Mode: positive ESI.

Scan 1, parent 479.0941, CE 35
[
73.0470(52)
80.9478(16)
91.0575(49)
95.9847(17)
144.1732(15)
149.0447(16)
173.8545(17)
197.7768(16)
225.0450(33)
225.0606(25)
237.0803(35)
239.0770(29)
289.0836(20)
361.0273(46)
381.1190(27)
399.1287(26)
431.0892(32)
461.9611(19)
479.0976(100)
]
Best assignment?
Ion formula probably C17H21N4NaO9P+. Eluted at 6.6 min.

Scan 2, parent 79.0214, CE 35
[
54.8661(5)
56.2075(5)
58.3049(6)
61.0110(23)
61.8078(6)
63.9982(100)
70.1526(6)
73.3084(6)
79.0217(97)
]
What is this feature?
Best structure, with high confidence: Dimethyl sulfoxide, C[S+](C)[O-] (C2H6OS, [M+H]+). Confidence 0.90. Eluted at 6.7 min.
Peak assignments: 79.0217 C2H7OS+ (precursor); 61.0110 C2H5S+ (H2O lost)
Candidates for C2H6OS [M+H]+, with the chance of each: Dimethyl sulfoxide, C[S+](C)[O-]: 0.90; something else: 0.10

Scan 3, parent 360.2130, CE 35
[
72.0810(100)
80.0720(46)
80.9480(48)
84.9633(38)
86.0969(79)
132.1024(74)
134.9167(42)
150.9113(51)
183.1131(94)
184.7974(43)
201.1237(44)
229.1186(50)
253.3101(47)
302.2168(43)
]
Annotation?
Ion formula probably C16H30N3O6+. Confidence 0.84. Eluted at 6.7 min.
Peak assignments: 229.1186 C10H17N2O4+; 201.1237 C9H17N2O3+; 183.1131 C9H15N2O2+; 132.1024 C6H14NO2+; 86.0969 C5H12N+; 72.0810 C4H10N+
Candidates for C16H29N3O6 [M+H]+, with the chance of each: Glu-Val-Ile, CCC(C)C(NC(=O)C(NC(=O)C(N)CCC(=O)O)C(C)C)C(=O)O: 0.11; Glu-Val-Leu, CC(C)CC(NC(=O)C(NC(=O)C(N)CCC(=O)O)C(C)C)C(=O)O: 0.11; Asp-Ile-Leu, CCC(C)C(NC(=O)C(N)CC(=O)O)C(=O)NC(CC(C)C)C(=O)O: 0.09; Asp-Ile-Ile, CCC(C)C(NC(=O)C(NC(=O)C(N)CC(=O)O)C(C)CC)C(=O)O: 0.07; something else: 0.62

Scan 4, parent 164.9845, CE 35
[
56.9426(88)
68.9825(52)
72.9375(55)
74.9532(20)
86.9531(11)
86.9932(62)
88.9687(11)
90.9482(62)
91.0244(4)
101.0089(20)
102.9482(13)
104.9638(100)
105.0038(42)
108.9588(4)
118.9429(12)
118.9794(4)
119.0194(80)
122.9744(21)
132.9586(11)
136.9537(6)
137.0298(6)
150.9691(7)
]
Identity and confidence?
Reads as inorganic or metal-containing ion. Confidence 0.80. The spectrum may be mixed. Eluted at 6.7 min.

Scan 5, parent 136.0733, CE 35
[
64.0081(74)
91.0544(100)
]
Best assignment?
Ion formula C6H11NNaO+; adduct and structure open. Another ion of the same compound would help confirm this. The spectrum may be mixed. Eluted at 6.7 min.

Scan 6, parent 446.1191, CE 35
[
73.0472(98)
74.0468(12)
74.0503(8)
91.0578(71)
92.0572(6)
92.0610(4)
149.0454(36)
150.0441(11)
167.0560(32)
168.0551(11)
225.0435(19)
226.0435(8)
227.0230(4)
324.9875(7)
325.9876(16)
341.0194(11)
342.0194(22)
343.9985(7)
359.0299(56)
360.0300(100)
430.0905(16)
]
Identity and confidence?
Reads as siloxane background ion. Confidence 0.95. Eluted at 6.7 min.

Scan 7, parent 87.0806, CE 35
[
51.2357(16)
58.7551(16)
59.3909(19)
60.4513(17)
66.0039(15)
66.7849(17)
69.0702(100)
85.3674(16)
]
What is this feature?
Ion C5H11O+, likely [M+H]+ of C5H10O; structure open. Eluted at 6.7 min.

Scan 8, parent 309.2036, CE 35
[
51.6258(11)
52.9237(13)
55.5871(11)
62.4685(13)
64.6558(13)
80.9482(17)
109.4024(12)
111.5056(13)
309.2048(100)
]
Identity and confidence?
Ion formula C16H30NaO4+; adduct and structure open. Another ion of the same compound would help confirm this. Much of the strong signal is not assigned to this ion. Eluted at 6.7 min.

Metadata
Organism: Vibrio cholerae
Acquired on: Thermo Fusion Orbitrap
Study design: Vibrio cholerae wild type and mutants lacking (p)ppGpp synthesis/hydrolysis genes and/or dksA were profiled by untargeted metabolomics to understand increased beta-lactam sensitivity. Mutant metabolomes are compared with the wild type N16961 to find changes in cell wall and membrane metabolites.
Strain: N16961 background
Material: bacterial cells
Method: rp pos
Sample: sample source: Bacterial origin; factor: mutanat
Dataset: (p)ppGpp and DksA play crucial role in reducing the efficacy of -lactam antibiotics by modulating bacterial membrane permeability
